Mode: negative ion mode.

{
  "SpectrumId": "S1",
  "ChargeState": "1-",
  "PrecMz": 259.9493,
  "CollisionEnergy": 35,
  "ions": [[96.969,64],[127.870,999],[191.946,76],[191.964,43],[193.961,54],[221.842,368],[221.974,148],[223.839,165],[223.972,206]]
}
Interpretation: Reads as inorganic or metal-containing ion. tR 200 s.

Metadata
Organism: Homo sapiens
Mass spectrometer: Thermo Fusion Tribrid Orbitrap
Treatment: after FMT-AID
Clinical group: ulcerative colitis
Material: colon biopsy
Run details: sample source: Biopsy; factor: Post-FMT; chromatography: Reversed phase; ACQUITY UPLC CSH C18 (100 x 1 mm, 1.7 um)
Data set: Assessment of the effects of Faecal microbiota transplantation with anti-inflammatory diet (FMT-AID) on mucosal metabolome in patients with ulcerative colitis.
